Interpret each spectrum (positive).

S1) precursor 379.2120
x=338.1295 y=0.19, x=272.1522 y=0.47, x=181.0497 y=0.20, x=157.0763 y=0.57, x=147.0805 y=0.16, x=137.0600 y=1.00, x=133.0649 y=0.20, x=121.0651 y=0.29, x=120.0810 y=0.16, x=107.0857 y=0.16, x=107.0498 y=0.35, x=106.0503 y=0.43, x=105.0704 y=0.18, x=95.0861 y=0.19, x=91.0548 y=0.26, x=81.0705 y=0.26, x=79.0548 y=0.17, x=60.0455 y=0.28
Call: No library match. No confident formula. Small ions: 157.0763 C10H9N2+, 133.0649 C9H9O+, 121.0651 C8H9O+, 120.0810 C8H10N+, 107.0857 C8H11+, 107.0498 C7H7O+, 106.0503 C3H8NO3+, 105.0704 C8H9+, 95.0861 C7H11+, 91.0548 C7H7+, 81.0705 C6H9+, 79.0548 C6H7+. Possible markers: 120.0810 (phenylalanine immonium), 91.0548 (benzyl or tropylium). Retention 10.5 min.

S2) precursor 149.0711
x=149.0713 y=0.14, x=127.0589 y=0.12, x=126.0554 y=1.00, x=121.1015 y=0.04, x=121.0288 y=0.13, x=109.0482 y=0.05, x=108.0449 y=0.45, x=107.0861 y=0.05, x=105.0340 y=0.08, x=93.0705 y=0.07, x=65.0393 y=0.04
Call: Tentative composition C8H9N2O+. Some main peaks are unassigned, so the spectrum may be mixed. Retention 10.6 min.

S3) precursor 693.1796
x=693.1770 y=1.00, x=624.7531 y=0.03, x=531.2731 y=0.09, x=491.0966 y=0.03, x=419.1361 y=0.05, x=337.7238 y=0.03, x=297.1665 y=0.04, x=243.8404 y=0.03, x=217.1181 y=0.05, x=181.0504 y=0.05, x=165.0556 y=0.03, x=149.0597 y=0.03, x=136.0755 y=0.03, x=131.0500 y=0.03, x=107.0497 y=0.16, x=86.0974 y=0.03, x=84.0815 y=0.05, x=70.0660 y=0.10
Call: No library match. No confident formula. Small ions: 107.0497 C7H7O+, 84.0815 C5H10N+. Possible markers: 84.0815 (lysine or pipecolate immonium). Retention 10.6 min.

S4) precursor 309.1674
x=309.1678 y=1.00 = C15H26NaO5+ precursor, x=291.1954 y=0.61, x=273.1855 y=0.19, x=147.0445 y=0.59 = C9H7O2+, x=125.0964 y=0.17 = C8H13O+, x=121.0651 y=0.34 = C8H9O+, x=119.0858 y=0.17 = C9H11+, x=109.0655 y=0.33 = C7H9O+, x=107.0859 y=0.18 = C8H11+, x=95.0860 y=0.24 = C7H11+, x=95.0497 y=0.16 = C6H7O+, x=93.0705 y=0.28 = C7H9+, x=91.0547 y=0.20 = C7H7+, x=81.0706 y=0.46 = C6H9+, x=81.0341 y=0.16 = C5H5O+, x=79.0550 y=0.23 = C6H7+, x=69.0705 y=0.16 = C5H9+, x=67.0549 y=0.21 = C5H7+
Call: Ion C15H26NaO5+, likely [M+Na]+ of C15H26O5; structure open. (p = 0.78). Retention 10.6 min.

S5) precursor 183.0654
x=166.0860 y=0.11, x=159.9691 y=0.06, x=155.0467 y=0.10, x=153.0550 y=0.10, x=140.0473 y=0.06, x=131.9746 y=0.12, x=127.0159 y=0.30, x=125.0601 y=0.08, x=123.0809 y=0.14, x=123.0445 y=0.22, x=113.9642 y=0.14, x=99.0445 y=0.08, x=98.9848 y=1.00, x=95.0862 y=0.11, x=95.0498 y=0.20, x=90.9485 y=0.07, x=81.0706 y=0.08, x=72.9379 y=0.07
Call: Ion C9H11O4+, likely [M+H]+ of C9H10O4; structure open. Some main peaks are unassigned, so the spectrum may be mixed. Retention 10.6 min.

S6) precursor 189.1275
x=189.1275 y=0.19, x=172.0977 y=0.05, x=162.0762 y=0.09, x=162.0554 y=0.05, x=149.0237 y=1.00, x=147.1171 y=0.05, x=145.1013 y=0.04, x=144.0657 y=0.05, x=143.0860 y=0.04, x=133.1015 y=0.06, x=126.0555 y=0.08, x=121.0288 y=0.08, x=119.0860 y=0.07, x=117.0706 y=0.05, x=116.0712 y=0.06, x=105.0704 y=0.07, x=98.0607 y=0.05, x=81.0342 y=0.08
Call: Tentative composition C13H17O+. This ion alone may not settle the call. Some main peaks are unassigned, so the spectrum may be mixed. Retention 10.6 min.

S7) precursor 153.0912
x=153.0911 y=0.16 = C9H13O2+ precursor, x=136.0759 y=0.23, x=135.1172 y=0.55, x=126.0554 y=0.61, x=121.0653 y=0.44 = C8H9O+, x=109.1017 y=0.21 = C8H13+, x=108.0449 y=0.38, x=107.0861 y=0.67 = C8H11+, x=98.0607 y=0.14, x=97.0654 y=0.14 = C6H9O+, x=95.0862 y=0.24 = C7H11+, x=93.0705 y=1.00 = C7H9+, x=91.0549 y=0.16 = C7H7+, x=81.0706 y=0.86 = C6H9+, x=80.0503 y=0.16, x=79.0549 y=0.30 = C6H7+, x=73.0655 y=0.22 = C4H9O+, x=71.0499 y=0.34 = C4H7O+
Call: Ion C9H13O2+, likely [M+H]+ of C9H12O2; structure open. (p = 0.85). Retention 10.6 min.

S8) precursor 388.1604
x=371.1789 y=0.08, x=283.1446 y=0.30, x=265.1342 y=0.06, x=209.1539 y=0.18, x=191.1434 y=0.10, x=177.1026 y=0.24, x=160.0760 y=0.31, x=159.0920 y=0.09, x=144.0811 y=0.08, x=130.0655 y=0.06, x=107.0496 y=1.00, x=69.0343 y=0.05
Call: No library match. No confident formula. Small ions: 160.0760 C10H10NO+, 159.0920 C10H11N2+, 144.0811 C10H10N+, 130.0655 C9H8N+, 107.0496 C7H7O+. Retention 10.6 min.

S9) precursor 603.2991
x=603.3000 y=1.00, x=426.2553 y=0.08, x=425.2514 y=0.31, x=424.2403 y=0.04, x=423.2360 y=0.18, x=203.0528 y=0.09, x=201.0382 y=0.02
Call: Ion C27H48NaO13+, likely [M+Na]+ of C27H48O13; structure open. Retention 10.6 min.

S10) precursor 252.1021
x=252.1047 y=0.11 = C16H14NO2+ precursor, x=147.0638 y=0.11, x=146.0603 y=0.98 = C9H8NO+, x=108.0530 y=0.08, x=107.0497 y=1.00 = C7H7O+, x=98.9848 y=0.11
Call: Ion C16H14NO2+, likely [M+H]+ of C16H13NO2; structure open. (p = 0.78). Retention 10.6 min.
Candidates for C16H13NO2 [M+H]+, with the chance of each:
  0.10 1-[(4-hydroxyphenyl)methyl]indole-3-carbaldehyde, O=Cc1cn(Cc2ccc(O)cc2)c2ccccc12
  0.90 not listed

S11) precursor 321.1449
x=304.1148 y=0.19, x=303.1343 y=0.72 = C16H19N2O4+, x=286.1273 y=0.17, x=285.1232 y=1.00, x=258.1121 y=0.16, x=257.1282 y=0.35, x=243.1128 y=0.33, x=215.0833 y=0.23 = C12H11N2O2+, x=189.1236 y=0.27 = C8H17N2O3+, x=127.0389 y=0.26 = C6H7O3+, x=126.0918 y=0.71 = C7H12NO+, x=109.0652 y=0.34 = C7H9O+, x=107.0497 y=0.46 = C7H7O+, x=105.0703 y=0.25 = C8H9+, x=95.0860 y=0.28 = C7H11+, x=84.0815 y=0.97 = C5H10N+, x=81.0706 y=0.29 = C6H9+, x=70.0658 y=0.17 = C4H8N+
Call: Ion C16H21N2O5+, likely [M+H]+ of C16H20N2O5; structure open. (p = 0.82). Retention 10.7 min.

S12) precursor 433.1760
x=416.2651 y=0.40, x=416.1500 y=0.28 = C25H22NO5+, x=398.2547 y=0.26, x=380.2445 y=0.17, x=311.1403 y=0.30 = C18H19N2O3+, x=310.1079 y=0.20 = C18H16NO4+, x=294.1129 y=0.33 = C18H16NO3+, x=272.1170 y=0.24 = C15H16N2O3+•, x=188.0710 y=0.78 = C11H10NO2+, x=146.0604 y=0.27 = C9H8NO+, x=137.0601 y=0.52 = C8H9O2+, x=136.0621 y=1.00, x=130.0655 y=0.36 = C9H8N+, x=125.0966 y=0.24 = C8H13O+, x=123.0446 y=0.40 = C7H7O2+, x=107.0497 y=0.91 = C7H7O+, x=106.0504 y=0.50 = C3H8NO3+, x=60.0453 y=0.24 = C2H6NO+
Call: Ion C25H25N2O5+, likely [M+H]+ of C25H24N2O5; structure open. (p = 0.77). Retention 10.7 min.

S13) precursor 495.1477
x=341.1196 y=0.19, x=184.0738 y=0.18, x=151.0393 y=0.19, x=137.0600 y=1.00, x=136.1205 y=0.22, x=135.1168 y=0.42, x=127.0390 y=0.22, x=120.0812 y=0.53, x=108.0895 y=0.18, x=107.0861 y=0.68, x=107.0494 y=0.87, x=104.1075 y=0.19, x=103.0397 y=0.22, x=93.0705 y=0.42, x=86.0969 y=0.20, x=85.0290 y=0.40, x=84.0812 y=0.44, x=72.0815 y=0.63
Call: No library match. No confident formula. Small ions: 151.0393 C8H7O3+, 120.0812 C8H10N+, 107.0861 C8H11+, 107.0494 C7H7O+, 104.1075 C5H14NO+, 103.0397 C4H7O3+, 93.0705 C7H9+, 86.0969 C5H12N+, 85.0290 C4H5O2+, 84.0812 C5H10N+, 72.0815 C4H10N+. Possible markers: 120.0812 (phenylalanine immonium), 104.1075 (choline), 84.0812 (lysine or pipecolate immonium). Retention 10.7 min.

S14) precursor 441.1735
x=441.1733 y=1.00 = C19H30NaO10+ precursor, x=423.1612 y=0.03, x=407.1969 y=0.02, x=406.1950 y=0.14, x=398.1879 y=0.04, x=397.1841 y=0.16 = C18H30NaO8+, x=388.1847 y=0.04, x=356.1562 y=0.03, x=355.1732 y=0.06 = C16H28NaO7+, x=318.0979 y=0.07, x=194.0896 y=0.03, x=193.0862 y=0.04 = C11H13O3+, x=174.0551 y=0.05, x=168.0740 y=0.19, x=167.0706 y=0.29 = C9H11O3+, x=164.0790 y=0.02, x=163.0757 y=0.03 = C10H11O2+, x=107.0497 y=0.05 = C7H7O+
Call: Tentative composition C19H30NaO10+. This spectrum alone may not be enough to confirm it. (p = 0.74). Retention 10.7 min.
Candidates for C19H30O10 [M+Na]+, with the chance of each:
  0.11 CC(C)C1=CC(OC2OC(COC(=O)CC(=O)O)C(O)C(O)C2O)C(C)(O)CC1
  0.03 C=CC(C)(O)CCC=C(C)COC1OC(COC(=O)CC(=O)O)C(O)C(O)C1O (in silico)
  0.86 not listed

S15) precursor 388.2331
x=388.2342 y=0.14 = C19H34NO7+ precursor, x=371.2247 y=0.19, x=283.1441 y=0.22, x=209.1542 y=0.62 = C13H21O2+, x=191.1434 y=0.32 = C13H19O+, x=181.0495 y=0.21 = C9H9O4+, x=177.1016 y=0.19, x=167.0709 y=0.29 = C9H11O3+, x=163.0757 y=0.36 = C10H11O2+, x=161.0597 y=0.14 = C10H9O2+, x=160.0762 y=0.26 = C10H10NO+, x=151.0390 y=0.13 = C8H7O3+, x=137.0599 y=0.20 = C8H9O2+, x=131.0496 y=0.71 = C9H7O+, x=107.0497 y=1.00 = C7H7O+, x=103.0547 y=0.24 = C8H7+, x=89.0603 y=0.23 = C4H9O2+, x=69.0342 y=0.18 = C4H5O+
Call: Tentative composition C19H34NO7+. (p = 0.59). Retention 10.7 min.

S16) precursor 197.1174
x=197.1174 y=1.00 = C11H17O3+ precursor, x=180.1011 y=0.54, x=179.1066 y=0.98 = C11H15O2+, x=152.1067 y=0.33, x=152.0708 y=0.36, x=151.1122 y=0.27 = C10H15O+, x=137.0962 y=0.29 = C9H13O+, x=137.0598 y=0.55 = C8H9O2+, x=135.1171 y=0.52 = C10H15+, x=133.1017 y=0.40 = C10H13+, x=109.1018 y=0.40 = C8H13+, x=109.0655 y=0.47 = C7H9O+, x=107.0860 y=0.39 = C8H11+, x=95.0862 y=0.32 = C7H11+, x=95.0496 y=0.28 = C6H7O+, x=93.0705 y=0.31 = C7H9+, x=91.0548 y=0.40 = C7H7+, x=81.0707 y=0.45 = C6H9+
Call: Ion C11H17O3+, likely [M+H]+ of C11H16O3; structure open. (p = 0.85). Retention 10.7 min.
Candidates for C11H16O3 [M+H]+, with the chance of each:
  0.16 Loliolide, CC1(C)CC(O)CC2(C)OC(=O)C=C12
  0.04 2-Hexyl-3-methylmaleic Anhydride, CCCCCCC1=C(C)C(=O)OC1=O
  0.80 not listed

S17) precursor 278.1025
x=149.0237 y=0.20 = C8H5O3+, x=132.0528 y=0.11, x=131.0495 y=1.00 = C9H7O+, x=130.0503 y=0.11 = C5H8NO3+, x=103.0548 y=0.17 = C8H7+
Call: Tentatively 2-[[(E)-3-phenylprop-2-enoyl]amino]pentanedioic acid, O=C(O)CCC(NC(=O)C=Cc1ccccc1)C(=O)O (C14H15NO5, [M+H]+). (p = 0.63). Retention 10.7 min.
Candidates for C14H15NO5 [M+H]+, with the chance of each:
  0.63 2-[[(E)-3-phenylprop-2-enoyl]amino]pentanedioic acid, O=C(O)CCC(NC(=O)C=Cc1ccccc1)C(=O)O
  0.37 not listed

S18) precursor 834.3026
x=326.1165 y=0.06, x=325.1136 y=0.45 = C12H21O10+, x=163.0604 y=0.26 = C6H11O5+, x=145.0499 y=0.23 = C6H9O4+, x=127.0393 y=0.17 = C6H7O3+, x=109.0289 y=0.04 = C6H5O2+, x=108.0529 y=0.06, x=107.0497 y=1.00 = C7H7O+, x=97.0291 y=0.07 = C5H5O2+, x=91.0394 y=0.05 = C3H7O3+, x=85.0291 y=0.44 = C4H5O2+, x=69.0344 y=0.05 = C4H5O+
Call: Tentative composition C36H52NO21+. (p = 0.53). Retention 10.7 min.

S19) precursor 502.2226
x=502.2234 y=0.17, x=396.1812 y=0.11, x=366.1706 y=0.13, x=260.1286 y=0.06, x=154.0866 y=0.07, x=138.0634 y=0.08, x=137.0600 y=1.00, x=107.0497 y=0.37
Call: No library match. Ranked ion formulas (unconfirmed): C22H36N3O8S+, score 0.12. Small ions: 154.0866 C8H12NO2+, 107.0497 C7H7O+. Retention 10.7 min.

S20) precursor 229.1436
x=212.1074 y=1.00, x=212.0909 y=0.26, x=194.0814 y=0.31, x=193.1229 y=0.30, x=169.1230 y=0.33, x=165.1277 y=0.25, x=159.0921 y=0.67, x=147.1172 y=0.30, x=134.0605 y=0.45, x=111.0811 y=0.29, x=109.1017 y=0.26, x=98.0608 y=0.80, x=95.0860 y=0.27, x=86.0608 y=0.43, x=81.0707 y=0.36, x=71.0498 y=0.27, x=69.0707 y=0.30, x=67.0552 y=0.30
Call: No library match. No confident formula. Mass differences fit 2 H2O to 193.1229, C2H4O2 to 169.1230, CH2O2 + H2O to 165.1277. Small ions: 169.1230 C10H17O2+, 165.1277 C11H17O+, 159.0921 C10H11N2+, 111.0811 C7H11O+, 109.1017 C8H13+, 95.0860 C7H11+, 81.0707 C6H9+, 71.0498 C4H7O+. Possible markers: 159.0921 (tryptophan immonium). Retention 10.7 min.

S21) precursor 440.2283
x=406.1959 y=0.07, x=405.1919 y=0.28 = C22H29O7+, x=387.1809 y=0.10 = C22H27O6+, x=355.1550 y=0.07 = C21H23O5+, x=193.0863 y=0.16 = C11H13O3+, x=168.0740 y=0.09, x=167.0706 y=1.00 = C9H11O3+, x=163.0756 y=0.11 = C10H11O2+, x=161.0601 y=0.06 = C10H9O2+, x=131.0495 y=0.06 = C9H7O+, x=107.0497 y=0.06 = C7H7O+
Call: Tentatively 5,5'-Dimethoxysecoisolariciresinol, COc1cc(CC(CO)C(CO)Cc2cc(OC)c(O)c(OC)c2)cc(OC)c1O (C22H30O8, [M+NH4]+). Likely class: Dibenzylbutane lignans. (p = 0.53). Retention 10.7 min.
Candidates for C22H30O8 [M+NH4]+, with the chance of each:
  0.53 5,5'-Dimethoxysecoisolariciresinol, COc1cc(CC(CO)C(CO)Cc2cc(OC)c(O)c(OC)c2)cc(OC)c1O
  0.47 not listed

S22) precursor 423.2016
x=405.1913 y=0.05 = C22H29O7+, x=387.1808 y=0.06 = C22H27O6+, x=355.1544 y=0.09, x=193.0864 y=0.16 = C11H13O3+, x=181.0861 y=0.05 = C10H13O3+, x=168.0740 y=0.11, x=167.0706 y=1.00 = C9H11O3+, x=163.0757 y=0.12 = C10H11O2+, x=161.0600 y=0.06 = C10H9O2+, x=133.0653 y=0.05 = C9H9O+, x=131.0496 y=0.05 = C9H7O+, x=107.0496 y=0.07 = C7H7O+
Call: Tentatively 5,5'-Dimethoxysecoisolariciresinol, COc1cc(CC(CO)C(CO)Cc2cc(OC)c(O)c(OC)c2)cc(OC)c1O (C22H30O8, [M+H]+). Likely class: Dibenzylbutane lignans. (p = 0.55). Retention 10.7 min.
Candidates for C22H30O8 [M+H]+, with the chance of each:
  0.55 5,5'-Dimethoxysecoisolariciresinol, COc1cc(CC(CO)C(CO)Cc2cc(OC)c(O)c(OC)c2)cc(OC)c1O
  0.04 COc1cc(CC(O)C(O)CC(O)CCc2cc(OC)c(O)c(OC)c2)ccc1O
  0.41 not listed

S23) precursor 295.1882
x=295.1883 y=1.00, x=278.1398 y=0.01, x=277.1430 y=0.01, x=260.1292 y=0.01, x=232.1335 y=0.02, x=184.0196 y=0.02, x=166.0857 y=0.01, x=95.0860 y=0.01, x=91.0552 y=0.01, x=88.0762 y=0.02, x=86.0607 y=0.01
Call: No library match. No confident formula. Small ions: 95.0860 C7H11+, 88.0762 C4H10NO+, 86.0607 C4H8NO+. Retention 10.7 min.

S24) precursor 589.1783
x=397.1442 y=0.05, x=396.1410 y=0.25 = C17H22N3O8+, x=378.1311 y=0.13 = C17H20N3O7+, x=295.0930 y=0.20 = C13H15N2O6+, x=194.0452 y=0.23 = C9H8NO4+, x=185.0925 y=0.26 = C8H13N2O3+, x=166.0504 y=0.12 = C8H8NO3+, x=159.0766 y=0.37 = C6H11N2O3+, x=138.0275 y=0.08, x=137.0595 y=0.05 = C8H9O2+, x=137.0236 y=1.00 = C7H5O3+, x=130.0500 y=0.06 = C5H8NO3+, x=107.0493 y=0.05 = C7H7O+, x=102.0556 y=0.04 = C4H8NO2+
Call: Tentative composition C26H29N4O12+. (p = 0.68). Retention 10.8 min.

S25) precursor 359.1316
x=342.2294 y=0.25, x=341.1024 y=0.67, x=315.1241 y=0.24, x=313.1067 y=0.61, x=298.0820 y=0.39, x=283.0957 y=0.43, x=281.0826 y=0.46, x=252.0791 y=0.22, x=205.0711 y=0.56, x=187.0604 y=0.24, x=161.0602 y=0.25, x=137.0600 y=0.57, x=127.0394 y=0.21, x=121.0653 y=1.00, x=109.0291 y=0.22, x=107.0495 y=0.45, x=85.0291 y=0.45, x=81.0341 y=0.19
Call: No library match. No confident formula. Small ions: 127.0394 C6H7O3+, 121.0653 C8H9O+, 109.0291 C6H5O2+, 107.0495 C7H7O+, 85.0291 C4H5O2+, 81.0341 C5H5O+. Retention 10.8 min.

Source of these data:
Source: Cyrtopodium glutiniferum
Mass spectrometer: Q Exactive Plus
Preparation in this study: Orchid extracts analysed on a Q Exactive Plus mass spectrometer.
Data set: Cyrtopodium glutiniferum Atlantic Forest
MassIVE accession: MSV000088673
